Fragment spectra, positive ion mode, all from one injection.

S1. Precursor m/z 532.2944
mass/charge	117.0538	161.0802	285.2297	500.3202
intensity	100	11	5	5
assignment	C5H9O3+	C7H13O4+	-	-
Call: Likely O=C(O)CCOCCOCCOCCOCCOCCOCCOCCOCCOCCC(=O)O (C22H42O13, [M+NH4]+). Likely class: Carboxylic acids and derivatives. RT = 5.1 min.
Structure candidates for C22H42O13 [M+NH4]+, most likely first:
- O=C(O)CCOCCOCCOCCOCCOCCOCCOCCOCCOCCC(=O)O (70%)
- other (30%)

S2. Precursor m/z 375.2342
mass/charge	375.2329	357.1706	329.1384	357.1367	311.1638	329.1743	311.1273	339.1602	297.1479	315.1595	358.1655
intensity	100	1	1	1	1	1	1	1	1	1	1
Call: Composition C17H36NaO7+; not identified further. Another ion of the same compound would help confirm this. RT = 5.2 min

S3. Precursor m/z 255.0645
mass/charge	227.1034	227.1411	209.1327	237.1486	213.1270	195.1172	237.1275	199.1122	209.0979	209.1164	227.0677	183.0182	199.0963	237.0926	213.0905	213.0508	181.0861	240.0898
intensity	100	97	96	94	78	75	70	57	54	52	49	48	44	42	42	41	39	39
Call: Reads as calcium adduct ion (CaC9H15N2O4+). RT = 5.3 min

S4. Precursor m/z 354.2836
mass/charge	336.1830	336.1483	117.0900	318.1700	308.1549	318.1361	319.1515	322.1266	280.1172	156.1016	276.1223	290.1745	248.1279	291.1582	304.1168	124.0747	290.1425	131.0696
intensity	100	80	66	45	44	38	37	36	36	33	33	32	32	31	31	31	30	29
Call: Composition C17H40NO6+; not identified further. This scan alone may not settle the call. RT = 5.0 min

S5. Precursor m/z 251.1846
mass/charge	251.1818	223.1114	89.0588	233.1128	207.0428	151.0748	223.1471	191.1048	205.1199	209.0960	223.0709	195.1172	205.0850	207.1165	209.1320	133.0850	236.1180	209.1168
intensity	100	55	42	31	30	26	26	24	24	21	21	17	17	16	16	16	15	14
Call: Composition C12H27O5+; not identified further. This scan alone may not settle the call. RT = 5.1 min

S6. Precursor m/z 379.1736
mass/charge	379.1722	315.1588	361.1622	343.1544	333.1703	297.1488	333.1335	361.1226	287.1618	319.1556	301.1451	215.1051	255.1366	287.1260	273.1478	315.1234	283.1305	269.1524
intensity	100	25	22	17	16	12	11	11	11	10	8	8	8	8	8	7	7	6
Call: Composition C20H27O7+; not identified further. This scan alone may not settle the call. RT = 5.0 min

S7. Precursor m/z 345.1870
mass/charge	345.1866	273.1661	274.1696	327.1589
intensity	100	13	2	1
assignment	C15H30NaO7+ (precursor)	C12H26NaO5+ (loss of C3H4O2)	-	-
Call: Best ion formula, uncertain: C15H30NaO7+. RT = 5.1 min

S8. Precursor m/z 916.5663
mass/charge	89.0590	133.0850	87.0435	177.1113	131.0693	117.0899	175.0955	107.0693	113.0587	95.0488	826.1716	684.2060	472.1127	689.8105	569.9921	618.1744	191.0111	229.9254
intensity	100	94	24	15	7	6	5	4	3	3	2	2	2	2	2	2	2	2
assignment	C4H9O2+	C6H13O3+	C4H7O2+	C8H17O4+	C6H11O3+	C6H13O2+	C8H15O4+	C4H11O3+	-	-	-	-	-	-	-	-	-	-
Call: Likely OCCOCCOCCOCCOCCOCCOCCOCCOCCOCCOCCOCCOCCOCCOCCOCCOCCOCCOCCOCCO (C40H82O21, [M+NH4]+). Likely class: Organooxygen compounds. RT = 4.9 min.
Structure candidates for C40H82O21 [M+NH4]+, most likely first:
- OCCOCCOCCOCCOCCOCCOCCOCCOCCOCCOCCOCCOCCOCCOCCOCCOCCOCCOCCOCCO (76%)
- other (24%)

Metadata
Source given for the study: environmental samples
MS platform: LTQ Orbitrap Elite
Material: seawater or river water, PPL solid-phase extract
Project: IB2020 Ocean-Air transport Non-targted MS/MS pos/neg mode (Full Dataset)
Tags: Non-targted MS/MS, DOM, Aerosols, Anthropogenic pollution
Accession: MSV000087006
